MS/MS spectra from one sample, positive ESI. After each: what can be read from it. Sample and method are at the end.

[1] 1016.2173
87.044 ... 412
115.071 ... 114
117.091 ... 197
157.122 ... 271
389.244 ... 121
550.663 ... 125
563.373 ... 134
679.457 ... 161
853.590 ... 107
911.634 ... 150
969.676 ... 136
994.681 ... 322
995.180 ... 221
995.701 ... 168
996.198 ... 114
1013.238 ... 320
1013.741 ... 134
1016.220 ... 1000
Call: Fragments with one fitting formula: 157.122 C9H17O2+, 117.091 C6H13O2+, 87.044 C4H7O2+. Formula: undetermined. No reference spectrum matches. Retention 10.2 min.

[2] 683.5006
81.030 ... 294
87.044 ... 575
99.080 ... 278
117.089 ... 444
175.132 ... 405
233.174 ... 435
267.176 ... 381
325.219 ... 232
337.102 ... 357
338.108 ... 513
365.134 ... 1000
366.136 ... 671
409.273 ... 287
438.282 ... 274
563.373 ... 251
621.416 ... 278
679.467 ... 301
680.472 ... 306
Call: Fragments with one fitting formula: 99.080 C6H11O+, 87.044 C4H7O2+. Formula: undetermined. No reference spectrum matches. Retention 10.2 min.

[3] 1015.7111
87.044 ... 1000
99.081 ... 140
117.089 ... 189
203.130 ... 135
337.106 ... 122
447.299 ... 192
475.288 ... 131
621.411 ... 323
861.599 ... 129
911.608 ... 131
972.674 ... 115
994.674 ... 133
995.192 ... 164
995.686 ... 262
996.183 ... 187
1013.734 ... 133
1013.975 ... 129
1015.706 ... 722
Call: Fragments with one fitting formula: 87.044 C4H7O2+. Formula: undetermined. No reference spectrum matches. Retention 10.2 min.

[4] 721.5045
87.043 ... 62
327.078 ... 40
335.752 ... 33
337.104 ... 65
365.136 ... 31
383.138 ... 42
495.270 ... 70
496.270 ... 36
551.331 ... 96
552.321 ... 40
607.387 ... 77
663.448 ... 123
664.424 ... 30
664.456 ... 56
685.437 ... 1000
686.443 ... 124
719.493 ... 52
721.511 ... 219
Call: Ion formula probably C44H70N2O4P+. Another ion of the same compound would help confirm this. Some main peaks are unassigned, so the spectrum may be mixed. Retention 10.3 min.

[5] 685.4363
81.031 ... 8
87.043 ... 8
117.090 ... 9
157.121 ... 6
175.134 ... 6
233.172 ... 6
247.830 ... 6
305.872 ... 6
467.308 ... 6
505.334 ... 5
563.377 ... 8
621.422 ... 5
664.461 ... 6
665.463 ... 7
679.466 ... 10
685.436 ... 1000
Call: Ion formula probably C42H63NaO4P+. Another ion of the same compound would help confirm this. Retention 10.3 min.

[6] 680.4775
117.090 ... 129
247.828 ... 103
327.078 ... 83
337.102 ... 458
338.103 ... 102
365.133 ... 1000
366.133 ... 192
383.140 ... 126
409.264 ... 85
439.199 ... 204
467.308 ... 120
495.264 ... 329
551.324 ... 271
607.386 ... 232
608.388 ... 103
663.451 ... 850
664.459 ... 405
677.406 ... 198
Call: Ion formula probably C42H67NO4P+. Retention 10.3 min.

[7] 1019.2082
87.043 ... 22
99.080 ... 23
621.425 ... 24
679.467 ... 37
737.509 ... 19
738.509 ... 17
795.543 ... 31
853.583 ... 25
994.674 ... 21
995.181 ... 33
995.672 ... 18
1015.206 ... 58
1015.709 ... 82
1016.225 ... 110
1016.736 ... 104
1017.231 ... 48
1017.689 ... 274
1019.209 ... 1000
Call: Fragments with one fitting formula: 99.080 C6H11O+, 87.043 C4H7O2+. Formula: undetermined. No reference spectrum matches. Retention 10.3 min.

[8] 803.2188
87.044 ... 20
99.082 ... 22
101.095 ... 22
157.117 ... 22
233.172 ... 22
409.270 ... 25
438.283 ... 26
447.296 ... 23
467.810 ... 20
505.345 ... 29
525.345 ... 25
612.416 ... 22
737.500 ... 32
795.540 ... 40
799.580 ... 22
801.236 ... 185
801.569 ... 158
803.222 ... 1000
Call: Fragments with one fitting formula: 87.044 C4H7O2+. Formula: undetermined. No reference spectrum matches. Retention 10.4 min.

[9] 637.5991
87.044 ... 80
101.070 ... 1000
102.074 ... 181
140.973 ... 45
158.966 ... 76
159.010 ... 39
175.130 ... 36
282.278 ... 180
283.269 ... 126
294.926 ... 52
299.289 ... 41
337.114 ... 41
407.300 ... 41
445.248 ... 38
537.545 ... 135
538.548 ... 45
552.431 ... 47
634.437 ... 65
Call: Reads as inorganic or metal-containing ion. A better scan would help confirm this. Retention 10.5 min.

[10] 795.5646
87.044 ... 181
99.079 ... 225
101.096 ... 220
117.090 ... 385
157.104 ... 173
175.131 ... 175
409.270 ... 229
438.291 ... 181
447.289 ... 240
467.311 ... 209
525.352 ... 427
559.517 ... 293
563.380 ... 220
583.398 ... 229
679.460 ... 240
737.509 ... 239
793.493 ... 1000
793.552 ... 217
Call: Fragments with one fitting formula: 101.096 C6H13O+, 87.044 C4H7O2+. Formula: undetermined. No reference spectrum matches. Retention 10.5 min.

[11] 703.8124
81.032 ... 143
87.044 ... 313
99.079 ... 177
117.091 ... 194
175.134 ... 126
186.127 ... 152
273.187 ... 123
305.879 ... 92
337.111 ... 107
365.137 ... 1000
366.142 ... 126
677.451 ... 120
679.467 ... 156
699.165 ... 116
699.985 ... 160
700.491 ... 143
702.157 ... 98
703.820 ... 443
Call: Fragments with one fitting formula: 117.091 C6H13O2+, 87.044 C4H7O2+. Formula: undetermined. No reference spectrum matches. Retention 10.5 min.

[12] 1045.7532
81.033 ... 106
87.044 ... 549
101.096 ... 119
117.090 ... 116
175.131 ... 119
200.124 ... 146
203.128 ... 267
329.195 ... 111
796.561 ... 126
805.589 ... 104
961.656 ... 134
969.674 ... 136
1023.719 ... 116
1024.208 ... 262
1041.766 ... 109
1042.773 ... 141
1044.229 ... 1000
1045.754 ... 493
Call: Fragments with one fitting formula: 101.096 C6H13O+, 87.044 C4H7O2+, 81.033 C5H5O+. Formula: undetermined. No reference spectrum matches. Retention 10.5 min.

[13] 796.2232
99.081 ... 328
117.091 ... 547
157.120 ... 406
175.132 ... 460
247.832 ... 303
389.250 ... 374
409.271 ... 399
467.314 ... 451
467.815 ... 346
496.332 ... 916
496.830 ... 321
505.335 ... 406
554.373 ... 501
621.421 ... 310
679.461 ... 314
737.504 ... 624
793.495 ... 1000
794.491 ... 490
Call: Fragments with one fitting formula: 117.091 C6H13O2+. Formula: undetermined. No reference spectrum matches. Retention 10.5 min.

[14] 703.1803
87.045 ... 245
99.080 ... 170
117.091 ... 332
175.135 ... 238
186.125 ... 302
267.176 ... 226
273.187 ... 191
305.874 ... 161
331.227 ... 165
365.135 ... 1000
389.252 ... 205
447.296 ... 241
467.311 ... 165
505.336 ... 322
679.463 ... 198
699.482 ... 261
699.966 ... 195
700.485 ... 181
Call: Fragments with one fitting formula: 117.091 C6H13O2+, 99.080 C6H11O+. Formula: undetermined. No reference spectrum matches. Retention 10.6 min.

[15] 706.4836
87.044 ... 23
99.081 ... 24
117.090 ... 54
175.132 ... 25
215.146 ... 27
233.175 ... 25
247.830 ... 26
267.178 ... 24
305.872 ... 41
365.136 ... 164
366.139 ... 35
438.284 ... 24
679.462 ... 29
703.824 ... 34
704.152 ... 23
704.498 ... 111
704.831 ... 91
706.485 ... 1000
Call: Fragments with one fitting formula: 117.090 C6H13O2+, 99.081 C6H11O+, 87.044 C4H7O2+. Formula: undetermined. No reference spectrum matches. Retention 10.6 min.

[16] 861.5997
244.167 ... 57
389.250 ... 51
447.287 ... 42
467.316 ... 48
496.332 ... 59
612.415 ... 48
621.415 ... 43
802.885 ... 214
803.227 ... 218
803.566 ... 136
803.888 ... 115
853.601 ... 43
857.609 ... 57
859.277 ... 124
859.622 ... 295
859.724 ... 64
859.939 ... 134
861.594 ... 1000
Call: Formula: undetermined. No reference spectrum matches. Retention 10.6 min.

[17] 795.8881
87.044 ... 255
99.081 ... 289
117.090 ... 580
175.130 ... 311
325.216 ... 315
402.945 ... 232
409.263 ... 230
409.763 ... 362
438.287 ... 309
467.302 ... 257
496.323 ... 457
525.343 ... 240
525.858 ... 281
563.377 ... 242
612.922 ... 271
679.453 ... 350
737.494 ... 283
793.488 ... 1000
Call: Fragments with one fitting formula: 99.081 C6H11O+, 87.044 C4H7O2+. Formula: undetermined. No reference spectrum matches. Retention 10.6 min.

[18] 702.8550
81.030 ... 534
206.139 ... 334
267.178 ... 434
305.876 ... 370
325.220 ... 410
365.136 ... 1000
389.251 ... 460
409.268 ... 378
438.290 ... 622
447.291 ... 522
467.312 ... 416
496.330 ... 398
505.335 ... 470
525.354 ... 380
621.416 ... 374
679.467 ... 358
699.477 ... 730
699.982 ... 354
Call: Formula: undetermined. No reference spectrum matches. Retention 10.6 min.

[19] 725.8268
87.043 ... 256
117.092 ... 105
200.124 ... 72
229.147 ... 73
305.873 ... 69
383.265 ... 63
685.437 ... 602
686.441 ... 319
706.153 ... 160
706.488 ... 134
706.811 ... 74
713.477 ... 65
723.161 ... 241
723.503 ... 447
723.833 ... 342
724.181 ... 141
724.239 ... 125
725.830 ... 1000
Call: Fragments with one fitting formula: 87.043 C4H7O2+. Formula: undetermined. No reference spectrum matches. Retention 10.7 min.

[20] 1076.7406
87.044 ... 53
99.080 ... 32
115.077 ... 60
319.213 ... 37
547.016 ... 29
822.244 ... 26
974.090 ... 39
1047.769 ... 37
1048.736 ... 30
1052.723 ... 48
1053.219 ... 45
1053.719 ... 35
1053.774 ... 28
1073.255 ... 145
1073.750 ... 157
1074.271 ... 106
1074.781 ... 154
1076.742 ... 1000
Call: Fragments with one fitting formula: 99.080 C6H11O+, 87.044 C4H7O2+. Formula: undetermined. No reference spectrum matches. Retention 10.8 min.

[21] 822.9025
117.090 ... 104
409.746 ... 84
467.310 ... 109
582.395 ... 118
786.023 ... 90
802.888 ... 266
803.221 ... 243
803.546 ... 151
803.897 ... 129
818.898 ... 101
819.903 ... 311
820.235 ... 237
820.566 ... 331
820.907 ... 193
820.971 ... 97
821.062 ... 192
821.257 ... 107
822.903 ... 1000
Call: Fragments with one fitting formula: 117.090 C6H13O2+. Formula: undetermined. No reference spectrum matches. Retention 10.8 min.

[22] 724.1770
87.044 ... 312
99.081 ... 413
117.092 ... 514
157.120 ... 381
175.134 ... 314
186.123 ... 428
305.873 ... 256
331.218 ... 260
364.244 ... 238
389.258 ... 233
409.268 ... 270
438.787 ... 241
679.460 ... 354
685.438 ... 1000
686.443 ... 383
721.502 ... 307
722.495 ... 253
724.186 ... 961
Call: Fragments with one fitting formula: 99.081 C6H11O+, 87.044 C4H7O2+. Formula: undetermined. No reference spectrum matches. Retention 10.8 min.

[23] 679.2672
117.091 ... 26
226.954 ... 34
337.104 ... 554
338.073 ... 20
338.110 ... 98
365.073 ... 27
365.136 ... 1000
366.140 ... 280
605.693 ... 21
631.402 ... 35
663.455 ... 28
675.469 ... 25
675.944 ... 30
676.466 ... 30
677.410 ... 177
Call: Candidate ion formulas, none certain: C27H43N4O16+ (66% of fragment height). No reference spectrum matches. Retention 10.9 min.

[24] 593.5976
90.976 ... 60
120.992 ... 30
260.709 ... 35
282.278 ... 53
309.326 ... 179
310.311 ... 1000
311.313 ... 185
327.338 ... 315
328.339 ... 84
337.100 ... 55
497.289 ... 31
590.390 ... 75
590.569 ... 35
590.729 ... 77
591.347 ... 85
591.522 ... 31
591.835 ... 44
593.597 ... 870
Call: Tentatively CCCCCCCCCCCCCCCCCC(=O)NCCNC(=O)CCCCCCCCCCCCCCCCC or a related isomer (C38H76N2O2, [M+H]+). A better scan would help confirm this. Retention 10.9 min.
Ranked candidates for C38H76N2O2 [M+H]+: CCCCCCCCCCCCCCCCCC(=O)NCCNC(=O)CCCCCCCCCCCCCCCCC 0.63 | CC(C)CCCCCCCCCCCCCCC(=O)NCCNC(=O)CCCCCCCCCCCCCCC(C)C 0.04 | none of these 0.33
Assigned peaks: 593.597 C38H77N2O2+ (precursor) | 310.311 C20H40NO+ | 309.326 C20H41N2+ | 282.278 C18H36NO+

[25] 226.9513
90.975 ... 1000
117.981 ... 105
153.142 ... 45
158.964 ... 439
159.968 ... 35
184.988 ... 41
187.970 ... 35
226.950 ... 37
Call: Reads as inorganic or metal-containing ion. Retention 10.9 min.

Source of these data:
Organism or sample type: Homo sapiens
Instrument: maXis
Material: feces
Data set: Danone fermentation study
